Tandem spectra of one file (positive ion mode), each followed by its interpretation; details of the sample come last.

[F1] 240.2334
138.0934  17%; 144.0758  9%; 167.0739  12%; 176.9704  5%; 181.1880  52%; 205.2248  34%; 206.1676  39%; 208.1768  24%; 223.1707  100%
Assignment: Best ion formula, uncertain: C15H30NO+. This scan alone may not settle the call. Much of the strong signal is not assigned to this ion. Elutes at 5.5 min.

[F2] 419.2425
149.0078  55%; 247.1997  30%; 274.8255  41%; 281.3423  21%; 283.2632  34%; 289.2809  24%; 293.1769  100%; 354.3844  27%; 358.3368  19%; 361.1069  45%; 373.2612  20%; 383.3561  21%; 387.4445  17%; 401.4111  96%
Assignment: Best ion formula, uncertain: C22H36NaO6+. Much of the strong signal is not assigned to this ion. Elutes at 4.3 min.

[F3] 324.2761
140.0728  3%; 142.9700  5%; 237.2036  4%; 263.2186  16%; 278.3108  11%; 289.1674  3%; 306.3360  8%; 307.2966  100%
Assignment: Ion formula C16H38NO5+; adduct and structure open. Another ion of the same compound would help confirm this. Much of the strong signal is not assigned to this ion. Elutes at 4.9 min.

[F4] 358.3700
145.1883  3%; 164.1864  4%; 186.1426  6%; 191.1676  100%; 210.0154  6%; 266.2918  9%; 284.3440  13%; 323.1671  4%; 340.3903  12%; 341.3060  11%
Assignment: Best ion formula, uncertain: C22H48NO2+. Elutes at 4.2 min.

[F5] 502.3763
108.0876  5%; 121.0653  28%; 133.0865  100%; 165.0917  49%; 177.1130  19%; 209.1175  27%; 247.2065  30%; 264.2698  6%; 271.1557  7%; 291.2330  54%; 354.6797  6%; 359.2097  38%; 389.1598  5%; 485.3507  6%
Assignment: [M+NH4]+ of C27H48O7; a weak lead is CCCCCCCCCc1ccc(OCCOCCOCCOCCOCCOCCO)cc1 or something close to it. (p = 0.51). Elutes at 5.5 min.
Chance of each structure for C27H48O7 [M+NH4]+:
- 0.37 CCCCCCCCCc1ccc(OCCOCCOCCOCCOCCOCCO)cc1
- 0.29 CCCCCCC(C)(C)c1ccc(OCCOCCOCCOCCOCCOCCO)cc1
- 0.04 CCC(C)CCC(CC)c1ccc(OCCOCCOCCOCCOCCOCCO)cc1
- 0.30 something else
Peak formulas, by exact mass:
- 485.3507 = C27H49O7+ loss of NH3
- 271.1557 = C14H23O5+
- 264.2698 = C18H34N+
- 247.2065 = C17H27O+
- 209.1175 = C12H17O3+
- 165.0917 = C10H13O2+
- 121.0653 = C8H9O+

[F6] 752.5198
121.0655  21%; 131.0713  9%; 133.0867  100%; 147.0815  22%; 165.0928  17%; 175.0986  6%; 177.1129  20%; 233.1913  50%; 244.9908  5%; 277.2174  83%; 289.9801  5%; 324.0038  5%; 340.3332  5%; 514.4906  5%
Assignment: [M+NH4]+ of C38H70O13; a weak lead is CC(C)(C)CC(C)(C)c1ccc(OCCOCCOCCOCCOCCOCCOCCOCCOCCOCCOCCOCCO)cc1 or something close to it. (p = 0.51). Elutes at 5.6 min.
Chance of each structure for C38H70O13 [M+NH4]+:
- 0.42 CC(C)(C)CC(C)(C)c1ccc(OCCOCCOCCOCCOCCOCCOCCOCCOCCOCCOCCOCCO)cc1
- 0.17 CCCCCCCCc1ccc(OCCOCCOCCOCCOCCOCCOCCOCCOCCOCCOCCOCCO)cc1
- 0.41 something else
Peak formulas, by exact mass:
- 277.2174 = C18H29O2+
- 233.1913 = C16H25O+
- 177.1129 = C8H17O4+
- 147.0815 = C10H11O+
- 133.0867 = C6H13O3+
- 131.0713 = C6H11O3+
- 121.0655 = C8H9O+

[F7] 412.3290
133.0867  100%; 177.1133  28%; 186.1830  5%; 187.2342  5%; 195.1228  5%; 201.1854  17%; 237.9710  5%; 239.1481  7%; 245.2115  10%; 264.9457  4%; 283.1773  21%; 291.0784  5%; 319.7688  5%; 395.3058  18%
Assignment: Best ion formula, uncertain: C20H46NO7+. Another ion of the same compound would help confirm this. (p = 0.69). Elutes at 4.7 min.
Peak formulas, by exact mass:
- 283.1773 = C12H27O7+ loss of C8H19N
- 201.1854 = C12H25O2+
- 195.1228 = C8H19O5+
- 177.1133 = C8H17O4+
- 133.0867 = C6H13O3+

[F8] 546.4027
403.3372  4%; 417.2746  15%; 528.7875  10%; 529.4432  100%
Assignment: Ion formula C29H56NO8+; adduct and structure open. This scan alone may not settle the call. Much of the strong signal is not assigned to this ion. Elutes at 4.1 min.

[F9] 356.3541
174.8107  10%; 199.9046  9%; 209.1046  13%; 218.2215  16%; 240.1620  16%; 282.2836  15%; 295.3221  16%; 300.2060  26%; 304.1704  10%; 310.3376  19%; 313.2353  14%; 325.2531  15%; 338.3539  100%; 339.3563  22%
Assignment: Best ion formula, uncertain: C22H46NO2+. Much of the strong signal is not assigned to this ion. Elutes at 5.2 min.

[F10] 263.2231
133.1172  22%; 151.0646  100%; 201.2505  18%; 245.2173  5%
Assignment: Ion formula C14H31O4+; adduct and structure open. This scan alone may not settle the call. Much of the strong signal is not assigned to this ion. Elutes at 5.0 min.

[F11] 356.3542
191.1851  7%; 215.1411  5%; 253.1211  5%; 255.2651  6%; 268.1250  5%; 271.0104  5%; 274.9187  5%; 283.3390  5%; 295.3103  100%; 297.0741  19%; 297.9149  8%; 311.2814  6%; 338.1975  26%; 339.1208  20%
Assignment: Best ion formula, uncertain: C22H46NO2+. This scan alone may not settle the call. Much of the strong signal is not assigned to this ion. Elutes at 4.3 min.

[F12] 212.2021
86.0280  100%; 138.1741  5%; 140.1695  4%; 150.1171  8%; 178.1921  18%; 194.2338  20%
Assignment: Best ion formula, uncertain: C13H26NO+. Much of the strong signal is not assigned to this ion. Elutes at 4.8 min.

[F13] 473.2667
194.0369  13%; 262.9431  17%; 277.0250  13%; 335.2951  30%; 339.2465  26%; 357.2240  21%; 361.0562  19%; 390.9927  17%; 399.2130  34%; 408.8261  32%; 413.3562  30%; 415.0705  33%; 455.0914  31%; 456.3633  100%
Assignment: Best ion formula, uncertain: C26H37N2O6+. This scan alone may not settle the call. Much of the strong signal is not assigned to this ion. Elutes at 5.3 min.

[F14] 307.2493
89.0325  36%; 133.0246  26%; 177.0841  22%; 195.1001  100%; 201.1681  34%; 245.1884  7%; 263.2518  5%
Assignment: Ion formula C16H35O5+; adduct and structure open. This scan alone may not settle the call. Much of the strong signal is not assigned to this ion. Elutes at 4.9 min.

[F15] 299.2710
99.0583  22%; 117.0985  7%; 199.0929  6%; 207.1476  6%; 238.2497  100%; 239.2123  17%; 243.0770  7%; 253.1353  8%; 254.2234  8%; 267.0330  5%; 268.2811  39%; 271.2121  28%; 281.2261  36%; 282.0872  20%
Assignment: Best ion formula, uncertain: C17H35N2O2+. This scan alone may not settle the call. Much of the strong signal is not assigned to this ion. Elutes at 5.6 min.

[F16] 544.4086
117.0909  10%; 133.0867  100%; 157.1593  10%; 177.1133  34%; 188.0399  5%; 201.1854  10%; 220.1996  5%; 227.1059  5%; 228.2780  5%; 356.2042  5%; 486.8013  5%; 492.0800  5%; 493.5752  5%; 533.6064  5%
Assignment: [M+NH4]+ of C26H54O10; best candidate, uncertain: CCCCCCCCOCCOCCOCCOCCOCCOCCOCCOCCOCCO. (p = 0.51). Elutes at 4.5 min.
Chance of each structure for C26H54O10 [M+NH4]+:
- 0.51 CCCCCCCCOCCOCCOCCOCCOCCOCCOCCOCCOCCO
- 0.06 CCCCC(CC)COCCOCCOCCOCCOCCOCCOCCOCCOCCO
- 0.43 something else
Peak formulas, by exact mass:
- 201.1854 = C12H25O2+
- 177.1133 = C8H17O4+
- 157.1593 = C10H21O+
- 133.0867 = C6H13O3+
- 117.0909 = C6H13O2+

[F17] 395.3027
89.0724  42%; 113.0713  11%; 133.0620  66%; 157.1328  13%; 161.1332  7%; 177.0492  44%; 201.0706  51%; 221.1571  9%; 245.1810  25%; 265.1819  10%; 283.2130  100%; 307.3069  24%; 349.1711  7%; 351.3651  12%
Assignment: Ion formula C20H43O7+; adduct and structure open. This scan alone may not settle the call. Much of the strong signal is not assigned to this ion. Elutes at 4.7 min.

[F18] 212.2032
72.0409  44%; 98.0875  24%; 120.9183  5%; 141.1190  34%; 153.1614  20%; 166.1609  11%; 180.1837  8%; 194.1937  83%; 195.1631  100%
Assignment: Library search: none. Formula: undetermined. Losses from the precursor: H2O to 194.1937, C2H6O to 166.1609. Elutes at 4.0 min.

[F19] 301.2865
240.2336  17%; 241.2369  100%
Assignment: Ion formula C17H37N2O2+; adduct and structure open. This scan alone may not settle the call. Much of the strong signal is not assigned to this ion. Elutes at 4.8 min.

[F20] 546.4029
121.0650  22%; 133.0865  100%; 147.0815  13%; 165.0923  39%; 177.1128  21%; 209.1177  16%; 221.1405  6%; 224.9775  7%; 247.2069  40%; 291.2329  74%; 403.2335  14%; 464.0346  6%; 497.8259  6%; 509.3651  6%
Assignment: [M+NH4]+ of C29H52O8; a weak lead is CCCCCCCCCc1ccc(OCCOCCOCCOCCOCCOCCOCCO)cc1 or something close to it. (p = 0.51). Elutes at 5.3 min.
Chance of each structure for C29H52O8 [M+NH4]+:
- 0.21 CCCCCCCCCc1ccc(OCCOCCOCCOCCOCCOCCOCCO)cc1
- 0.17 CCCCCCC(C)(C)c1ccc(OCCOCCOCCOCCOCCOCCOCCO)cc1
- 0.62 something else
Peak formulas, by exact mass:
- 403.2335 = C20H35O8+ loss of C9H21N
- 291.2329 = C19H31O2+
- 247.2069 = C17H27O+
- 209.1177 = C12H17O3+
- 165.0923 = C10H13O2+
- 147.0815 = C10H11O+
- 121.0650 = C8H9O+

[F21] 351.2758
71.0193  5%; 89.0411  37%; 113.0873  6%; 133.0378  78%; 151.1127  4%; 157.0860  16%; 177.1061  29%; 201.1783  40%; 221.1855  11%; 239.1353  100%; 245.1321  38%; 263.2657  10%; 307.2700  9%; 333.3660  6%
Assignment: Ion formula C18H39O6+; adduct and structure open. This scan alone may not settle the call. Much of the strong signal is not assigned to this ion. Elutes at 4.8 min.

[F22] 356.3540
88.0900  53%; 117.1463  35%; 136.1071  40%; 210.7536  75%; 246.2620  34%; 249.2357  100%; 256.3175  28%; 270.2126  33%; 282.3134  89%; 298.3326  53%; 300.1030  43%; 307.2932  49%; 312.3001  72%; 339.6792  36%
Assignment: Best ion formula, uncertain: C22H46NO2+. Much of the strong signal is not assigned to this ion. Elutes at 5.5 min.

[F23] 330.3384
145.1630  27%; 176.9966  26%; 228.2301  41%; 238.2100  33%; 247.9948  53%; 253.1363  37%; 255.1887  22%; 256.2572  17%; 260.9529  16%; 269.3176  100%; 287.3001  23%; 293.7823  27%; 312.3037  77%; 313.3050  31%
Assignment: Best ion formula, uncertain: C20H44NO2+. Much of the strong signal is not assigned to this ion. Elutes at 4.1 min.

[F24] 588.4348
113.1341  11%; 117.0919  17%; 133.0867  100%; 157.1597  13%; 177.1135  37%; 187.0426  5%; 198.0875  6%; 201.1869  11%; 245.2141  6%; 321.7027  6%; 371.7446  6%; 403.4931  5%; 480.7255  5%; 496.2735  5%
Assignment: [M+NH4]+ of C28H58O11; best candidate, uncertain: CCCCCCCCOCCOCCOCCOCCOCCOCCOCCOCCOCCOCCO. (p = 0.59). Elutes at 4.4 min.
Chance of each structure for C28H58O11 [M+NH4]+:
- 0.59 CCCCCCCCOCCOCCOCCOCCOCCOCCOCCOCCOCCOCCO
- 0.05 CCCCC(CC)COCCOCCOCCOCCOCCOCCOCCOCCOCCOCCO
- 0.36 something else
Peak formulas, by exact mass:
- 177.1135 = C8H17O4+
- 157.1597 = C10H21O+
- 133.0867 = C6H13O3+
- 117.0919 = C6H13O2+

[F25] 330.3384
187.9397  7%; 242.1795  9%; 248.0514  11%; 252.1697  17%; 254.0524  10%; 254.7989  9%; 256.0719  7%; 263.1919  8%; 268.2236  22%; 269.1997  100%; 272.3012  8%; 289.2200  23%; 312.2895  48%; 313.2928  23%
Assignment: Best ion formula, uncertain: C20H44NO2+. Much of the strong signal is not assigned to this ion. Elutes at 4.5 min.

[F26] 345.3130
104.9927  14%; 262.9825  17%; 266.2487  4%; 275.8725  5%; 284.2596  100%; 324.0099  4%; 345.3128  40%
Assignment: Best ion formula, uncertain: C19H41N2O3+. This scan alone may not settle the call. (p = 0.79). Elutes at 4.0 min.
Peak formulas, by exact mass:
- 345.3128 = precursor
- 284.2596 = C17H34NO2+ loss of C2H7NO

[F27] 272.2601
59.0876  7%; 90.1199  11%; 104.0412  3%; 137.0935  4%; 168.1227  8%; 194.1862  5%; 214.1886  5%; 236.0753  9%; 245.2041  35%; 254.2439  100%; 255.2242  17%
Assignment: Best ion formula, uncertain: C16H34NO2+. This scan alone may not settle the call. Much of the strong signal is not assigned to this ion. Elutes at 4.6 min.

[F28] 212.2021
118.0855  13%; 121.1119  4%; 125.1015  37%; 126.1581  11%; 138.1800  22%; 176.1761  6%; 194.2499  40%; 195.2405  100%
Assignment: Best ion formula, uncertain: C13H26NO+. This scan alone may not settle the call. Much of the strong signal is not assigned to this ion. Elutes at 5.4 min.

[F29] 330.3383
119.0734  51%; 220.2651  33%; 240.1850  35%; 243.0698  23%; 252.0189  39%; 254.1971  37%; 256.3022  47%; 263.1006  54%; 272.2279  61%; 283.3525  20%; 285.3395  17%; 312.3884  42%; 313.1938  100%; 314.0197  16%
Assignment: Best ion formula, uncertain: C20H44NO2+. Much of the strong signal is not assigned to this ion. Elutes at 5.2 min.

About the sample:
Source: Homo sapiens
Instrument: LTQ Orbitrap Velos
Strain: HEK293T
Material: cells
Time: 48 h
Treatment: viral protein NSP12 plasmid
Data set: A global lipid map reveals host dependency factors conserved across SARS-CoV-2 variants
